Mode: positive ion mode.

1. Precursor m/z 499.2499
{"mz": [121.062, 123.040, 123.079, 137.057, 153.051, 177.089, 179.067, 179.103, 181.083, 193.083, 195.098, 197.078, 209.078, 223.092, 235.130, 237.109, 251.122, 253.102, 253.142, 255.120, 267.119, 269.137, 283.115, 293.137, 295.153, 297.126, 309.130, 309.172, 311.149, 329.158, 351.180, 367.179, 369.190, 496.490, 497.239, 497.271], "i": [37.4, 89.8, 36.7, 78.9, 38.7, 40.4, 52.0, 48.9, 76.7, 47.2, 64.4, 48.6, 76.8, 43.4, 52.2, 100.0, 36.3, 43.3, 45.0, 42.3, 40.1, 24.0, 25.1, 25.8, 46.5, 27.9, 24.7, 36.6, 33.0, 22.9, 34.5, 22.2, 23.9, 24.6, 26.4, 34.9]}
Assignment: Formula candidates: C23H40NaO10+ (100% of fragment height). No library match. Elutes at 6.6 min.

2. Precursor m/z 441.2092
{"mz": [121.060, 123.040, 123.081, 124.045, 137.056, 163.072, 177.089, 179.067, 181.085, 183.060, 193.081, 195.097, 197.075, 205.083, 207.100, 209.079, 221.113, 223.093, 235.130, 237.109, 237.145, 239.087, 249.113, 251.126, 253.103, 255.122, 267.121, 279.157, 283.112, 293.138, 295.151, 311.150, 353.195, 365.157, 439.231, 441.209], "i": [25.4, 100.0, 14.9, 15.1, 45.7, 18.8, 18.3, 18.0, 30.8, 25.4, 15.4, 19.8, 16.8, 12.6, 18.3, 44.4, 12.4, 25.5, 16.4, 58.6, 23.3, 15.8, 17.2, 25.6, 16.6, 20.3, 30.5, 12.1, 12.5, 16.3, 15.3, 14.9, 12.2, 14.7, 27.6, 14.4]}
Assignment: Ion C20H34NaO9+, likely [M+Na]+ of C20H34O9; structure open. This scan alone may not settle the call. Estimated probability 0.80. Elutes at 6.7 min.
Assigned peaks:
123.081 C8H11O+
163.072 C8H12NaO2+
205.083 C10H14NaO3+
221.113 C11H18NaO3+
235.130 C12H20NaO3+
237.145 C12H22NaO3+
239.087 C10H16NaO5+
253.103 C11H18NaO5+
279.157 C14H24NaO4+
293.138 C14H22NaO5+
295.151 C14H24NaO5+
311.150 C16H23O6+
441.209 C20H34NaO9+ precursor

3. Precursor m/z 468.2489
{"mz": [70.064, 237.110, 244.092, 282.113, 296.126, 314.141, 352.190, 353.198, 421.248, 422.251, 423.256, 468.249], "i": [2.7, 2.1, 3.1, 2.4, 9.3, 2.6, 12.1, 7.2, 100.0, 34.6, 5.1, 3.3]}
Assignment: Ion C26H34N3O5+, likely [M+H]+ of C26H33N3O5; structure open. Elutes at 3.2 min.

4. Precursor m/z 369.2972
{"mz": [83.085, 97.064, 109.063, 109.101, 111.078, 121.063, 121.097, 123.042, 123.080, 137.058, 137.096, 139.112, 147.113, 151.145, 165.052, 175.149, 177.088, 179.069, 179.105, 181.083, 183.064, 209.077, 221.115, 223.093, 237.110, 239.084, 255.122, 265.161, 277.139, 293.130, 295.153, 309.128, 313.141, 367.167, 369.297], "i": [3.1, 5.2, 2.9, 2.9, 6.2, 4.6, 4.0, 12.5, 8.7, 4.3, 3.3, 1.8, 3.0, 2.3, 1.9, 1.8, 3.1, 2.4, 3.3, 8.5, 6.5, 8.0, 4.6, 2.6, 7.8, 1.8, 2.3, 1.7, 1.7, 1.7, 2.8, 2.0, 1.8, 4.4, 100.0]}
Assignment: By mass alone: 139.112 C9H15O+, 109.101 C8H13+, 83.085 C6H11+. Formula: undetermined. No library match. Elutes at 6.1 min.

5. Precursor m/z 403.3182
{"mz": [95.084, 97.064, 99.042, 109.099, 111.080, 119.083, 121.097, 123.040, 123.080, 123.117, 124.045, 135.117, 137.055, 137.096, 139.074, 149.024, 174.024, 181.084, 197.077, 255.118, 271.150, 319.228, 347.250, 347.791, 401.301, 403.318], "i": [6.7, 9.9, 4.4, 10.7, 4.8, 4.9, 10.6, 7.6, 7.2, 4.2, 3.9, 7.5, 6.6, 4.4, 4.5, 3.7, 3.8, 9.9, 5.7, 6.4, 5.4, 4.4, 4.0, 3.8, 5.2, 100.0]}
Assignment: Tentative composition C24H44NaO3+. Estimated probability 0.58. Elutes at 6.1 min.
Assigned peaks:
97.064 C6H9O+
99.042 C3H8NaO2+
111.080 C7H11O+
123.080 C8H11O+
123.117 C9H15+
135.117 C10H15+
137.096 C9H13O+
139.074 C6H12NaO2+
403.318 C24H44NaO3+ precursor
Ranked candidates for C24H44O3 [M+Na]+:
2-butoxyethyl octadeca-9,12-dienoate, CCCCCC=CCC=CCCCCCCCC(=O)OCCOCCCC: 40%
not listed: 60%

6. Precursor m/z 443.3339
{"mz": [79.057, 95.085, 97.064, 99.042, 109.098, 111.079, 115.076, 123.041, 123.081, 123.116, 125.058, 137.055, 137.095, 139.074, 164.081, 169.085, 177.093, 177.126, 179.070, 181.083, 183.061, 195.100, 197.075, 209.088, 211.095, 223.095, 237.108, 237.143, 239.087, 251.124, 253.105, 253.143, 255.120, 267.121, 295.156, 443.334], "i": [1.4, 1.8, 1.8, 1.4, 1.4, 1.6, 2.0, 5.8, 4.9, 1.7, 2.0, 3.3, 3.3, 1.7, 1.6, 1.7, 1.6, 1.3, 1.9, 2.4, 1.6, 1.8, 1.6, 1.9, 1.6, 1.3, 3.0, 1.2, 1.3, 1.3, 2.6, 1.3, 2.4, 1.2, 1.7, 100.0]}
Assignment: By mass alone: 123.116 C9H15+, 123.081 C8H11O+, 115.076 C6H11O2+. Formula: undetermined. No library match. Elutes at 5.8 min.

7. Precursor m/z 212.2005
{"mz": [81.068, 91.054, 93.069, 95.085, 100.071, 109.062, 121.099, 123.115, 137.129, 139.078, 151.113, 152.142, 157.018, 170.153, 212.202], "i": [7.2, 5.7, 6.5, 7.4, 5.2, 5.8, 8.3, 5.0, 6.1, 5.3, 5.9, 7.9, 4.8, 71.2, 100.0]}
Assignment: Ion C13H26NO+, likely [M+H]+ of C13H25NO; structure open. Estimated probability 0.88. Elutes at 4.4 min.
Assigned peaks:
91.054 C7H7+
93.069 C7H9+
95.085 C7H11+
123.115 C9H15+ (C4H11NO lost)
170.153 C10H20NO+ (C3H6 lost)
212.202 C13H26NO+ precursor
Ranked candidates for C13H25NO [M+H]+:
N-Ethyl-4-menthane-3-carboxamide, CCNC(=O)C1CC(C)CCC1C(C)C: 13%
3-propan-2-yl-3-azaspiro[5.5]undecan-9-ol, CC(C)N1CCC2(CCC(O)CC2)CC1: 4%
not listed: 83%

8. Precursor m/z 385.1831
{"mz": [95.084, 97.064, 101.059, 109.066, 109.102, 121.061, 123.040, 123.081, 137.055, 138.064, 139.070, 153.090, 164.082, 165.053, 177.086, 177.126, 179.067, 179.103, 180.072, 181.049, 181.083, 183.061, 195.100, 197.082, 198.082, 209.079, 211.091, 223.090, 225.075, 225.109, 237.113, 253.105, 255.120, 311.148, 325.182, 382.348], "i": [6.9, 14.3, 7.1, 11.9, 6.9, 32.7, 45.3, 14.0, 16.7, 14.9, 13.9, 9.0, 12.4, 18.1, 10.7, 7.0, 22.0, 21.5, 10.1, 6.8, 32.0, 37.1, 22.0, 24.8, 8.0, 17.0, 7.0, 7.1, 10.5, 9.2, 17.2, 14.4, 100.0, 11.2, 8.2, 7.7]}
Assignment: By mass alone: 123.081 C8H11O+, 109.102 C8H13+. Formula: undetermined. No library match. Elutes at 6.5 min.

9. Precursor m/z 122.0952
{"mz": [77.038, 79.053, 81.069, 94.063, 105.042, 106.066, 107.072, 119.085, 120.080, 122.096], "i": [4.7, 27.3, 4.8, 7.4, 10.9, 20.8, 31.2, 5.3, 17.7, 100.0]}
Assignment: Ion C8H12N+, likely [M+H]+ of C8H11N; structure open. Estimated probability 0.89. Elutes at 6.4 min.
Assigned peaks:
77.038 C6H5+ (C2H7N lost)
79.053 C6H7+ (C2H5N lost)
81.069 C6H9+ (C2H3N lost)
106.066 C7H8N+ (CH4 lost)
107.072 C7H9N+•
122.096 C8H12N+ precursor
Ranked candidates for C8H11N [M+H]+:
2,4,6-Trimethylpyridine, Cc1cc(C)nc(C)c1: 21%
3,5-Xylidine, Cc1cc(C)cc(N)c1: 4%
2,3-Xylidine, Cc1cccc(N)c1C: 3%
2,4-Dimethylaniline, Cc1ccc(N)c(C)c1: 3%
not listed: 69%

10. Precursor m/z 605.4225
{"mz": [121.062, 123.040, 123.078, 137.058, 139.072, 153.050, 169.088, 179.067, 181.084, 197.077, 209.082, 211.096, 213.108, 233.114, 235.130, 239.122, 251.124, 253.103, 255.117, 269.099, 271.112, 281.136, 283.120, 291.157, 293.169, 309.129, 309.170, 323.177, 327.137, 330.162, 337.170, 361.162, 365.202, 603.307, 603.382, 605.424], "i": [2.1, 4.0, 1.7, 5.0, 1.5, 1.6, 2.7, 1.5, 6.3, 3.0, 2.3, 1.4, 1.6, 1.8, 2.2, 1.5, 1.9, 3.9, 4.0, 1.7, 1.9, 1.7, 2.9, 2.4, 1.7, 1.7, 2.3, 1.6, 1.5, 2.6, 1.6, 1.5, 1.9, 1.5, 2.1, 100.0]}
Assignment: Tentatively Polidocanol, CCCCCCCCCCCCOCCOCCOCCOCCOCCOCCOCCOCCOCCO or a related isomer (C30H62O10, [M+Na]+). Another ion of the same compound would help confirm this. Estimated probability 0.51. Elutes at 5.5 min.
Assigned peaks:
123.078 C6H12NaO+
139.072 C6H12NaO2+
211.096 C11H15O4+
213.108 C9H18NaO4+
309.170 C17H25O5+
605.424 C30H62NaO10+ precursor

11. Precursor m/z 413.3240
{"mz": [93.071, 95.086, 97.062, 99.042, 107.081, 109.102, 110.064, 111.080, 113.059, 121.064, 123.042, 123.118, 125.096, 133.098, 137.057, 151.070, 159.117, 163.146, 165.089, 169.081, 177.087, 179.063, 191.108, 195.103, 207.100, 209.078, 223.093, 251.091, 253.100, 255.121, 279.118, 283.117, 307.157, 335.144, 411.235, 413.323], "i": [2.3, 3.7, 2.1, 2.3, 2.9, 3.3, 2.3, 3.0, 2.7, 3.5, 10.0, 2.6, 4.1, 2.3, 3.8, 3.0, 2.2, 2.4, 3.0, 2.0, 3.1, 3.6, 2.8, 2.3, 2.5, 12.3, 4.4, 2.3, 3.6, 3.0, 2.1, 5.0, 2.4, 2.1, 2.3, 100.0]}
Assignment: By mass alone: 159.117 C12H15+, 125.096 C8H13O+, 123.118 C9H15+, 107.081 C3H11N2O2+, 95.086 C7H11+. Formula: undetermined. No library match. Elutes at 6.1 min.

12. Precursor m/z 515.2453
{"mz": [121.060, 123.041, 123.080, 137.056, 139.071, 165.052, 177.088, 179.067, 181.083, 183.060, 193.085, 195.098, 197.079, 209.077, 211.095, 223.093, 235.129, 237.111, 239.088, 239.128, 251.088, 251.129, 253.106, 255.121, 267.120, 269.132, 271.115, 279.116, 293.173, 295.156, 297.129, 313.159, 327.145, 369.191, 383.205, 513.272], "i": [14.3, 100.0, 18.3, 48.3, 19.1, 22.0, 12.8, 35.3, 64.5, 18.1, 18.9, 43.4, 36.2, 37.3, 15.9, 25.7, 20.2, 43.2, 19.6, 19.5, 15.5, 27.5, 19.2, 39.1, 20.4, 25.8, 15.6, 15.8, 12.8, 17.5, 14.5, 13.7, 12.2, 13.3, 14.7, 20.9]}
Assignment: Tentative composition C21H35N6O9+. The call may need more than this one scan. Estimated probability 0.75. Elutes at 6.8 min.
Assigned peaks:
123.080 C8H11O+
211.095 C11H15O4+

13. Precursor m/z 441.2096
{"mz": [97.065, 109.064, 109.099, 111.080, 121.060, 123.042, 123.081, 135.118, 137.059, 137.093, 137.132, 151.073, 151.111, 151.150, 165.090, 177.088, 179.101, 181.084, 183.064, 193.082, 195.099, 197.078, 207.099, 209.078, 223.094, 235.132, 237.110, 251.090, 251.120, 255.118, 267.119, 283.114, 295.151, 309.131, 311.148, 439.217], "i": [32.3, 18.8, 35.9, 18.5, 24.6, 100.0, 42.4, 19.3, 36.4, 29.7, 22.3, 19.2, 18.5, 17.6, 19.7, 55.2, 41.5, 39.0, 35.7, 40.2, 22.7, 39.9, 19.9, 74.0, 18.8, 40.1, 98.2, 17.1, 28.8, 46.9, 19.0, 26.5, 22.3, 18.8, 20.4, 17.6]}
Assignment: Ion C20H34NaO9+, likely [M+Na]+ of C20H34O9; structure open. This scan alone may not settle the call. Estimated probability 0.73. Elutes at 6.1 min.
Assigned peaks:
97.065 C6H9O+
109.064 C7H9O+
111.080 C7H11O+
123.081 C8H11O+
137.093 C7H14NaO+
137.132 C10H17+
151.073 C7H12NaO2+
151.111 C10H15O+
165.090 C10H13O2+
207.099 C10H16NaO3+
235.132 C14H19O3+
251.090 C11H16NaO5+
283.114 C12H20NaO6+
295.151 C14H24NaO5+
309.131 C14H22NaO6+

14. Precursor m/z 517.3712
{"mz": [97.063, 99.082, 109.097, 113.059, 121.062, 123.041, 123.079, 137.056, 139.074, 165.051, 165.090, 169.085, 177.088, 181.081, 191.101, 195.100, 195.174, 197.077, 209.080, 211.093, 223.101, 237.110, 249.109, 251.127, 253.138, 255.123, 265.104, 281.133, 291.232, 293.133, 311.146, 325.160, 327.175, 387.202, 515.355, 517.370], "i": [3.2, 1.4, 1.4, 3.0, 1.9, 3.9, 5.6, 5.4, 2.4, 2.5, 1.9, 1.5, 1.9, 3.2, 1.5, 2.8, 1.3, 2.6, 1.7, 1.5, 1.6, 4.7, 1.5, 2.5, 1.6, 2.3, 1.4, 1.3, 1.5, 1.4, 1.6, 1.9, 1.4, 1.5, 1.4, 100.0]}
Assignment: Tentative composition C26H54NaO8+. Another ion of the same compound would help confirm this. Estimated probability 0.60. Elutes at 5.5 min.
Assigned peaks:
113.059 C6H9O2+
139.074 C6H12NaO2+
165.090 C10H13O2+
169.085 C9H13O3+
195.174 C13H23O+
517.370 C26H54NaO8+ precursor

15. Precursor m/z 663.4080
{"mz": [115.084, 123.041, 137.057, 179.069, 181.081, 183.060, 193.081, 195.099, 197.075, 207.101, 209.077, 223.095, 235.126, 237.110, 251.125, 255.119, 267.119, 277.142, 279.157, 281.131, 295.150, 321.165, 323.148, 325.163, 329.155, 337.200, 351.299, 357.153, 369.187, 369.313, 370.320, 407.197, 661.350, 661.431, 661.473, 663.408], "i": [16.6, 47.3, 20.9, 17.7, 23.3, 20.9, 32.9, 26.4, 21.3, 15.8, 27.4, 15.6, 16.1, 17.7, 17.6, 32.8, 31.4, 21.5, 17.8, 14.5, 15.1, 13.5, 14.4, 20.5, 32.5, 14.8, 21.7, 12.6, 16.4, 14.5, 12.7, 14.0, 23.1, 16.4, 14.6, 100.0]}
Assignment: Ion C35H60NaO10+, likely [M+Na]+ of C35H60O10; structure open. This scan alone may not settle the call. Estimated probability 0.72. Elutes at 6.8 min.
Assigned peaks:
207.101 C12H15O3+
251.125 C12H20NaO4+
369.187 C17H30NaO7+
663.408 C35H60NaO10+ precursor

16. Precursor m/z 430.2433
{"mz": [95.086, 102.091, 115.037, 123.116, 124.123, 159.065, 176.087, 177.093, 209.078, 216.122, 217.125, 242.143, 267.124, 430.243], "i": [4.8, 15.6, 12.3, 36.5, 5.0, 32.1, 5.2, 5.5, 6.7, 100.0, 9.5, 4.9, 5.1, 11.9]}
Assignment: Likely COC(=O)CCC(=O)OCCN1C(C)(C)CC(OC(=O)CCC(=O)OC)CC1(C)C (C21H35NO8, [M+H]+). Estimated probability 0.77. Elutes at 3.0 min.
Assigned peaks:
95.086 C7H11+
102.091 C5H12NO+
123.116 C9H15+
159.065 C7H11O4+ (piece *CCOC(=O)CCC(=O)OC)
216.122 C10H18NO4+
430.243 C21H36NO8+ precursor
Ranked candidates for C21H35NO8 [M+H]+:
COC(=O)CCC(=O)OCCN1C(C)(C)CC(OC(=O)CCC(=O)OC)CC1(C)C: 77%
not listed: 23%

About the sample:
Source: Preussia funiculata
Acquired on: impact HD
Preparation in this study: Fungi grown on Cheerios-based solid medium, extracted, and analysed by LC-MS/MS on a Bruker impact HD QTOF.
Material: fungal culture extract
Medium: Cheerios-based medium
Project: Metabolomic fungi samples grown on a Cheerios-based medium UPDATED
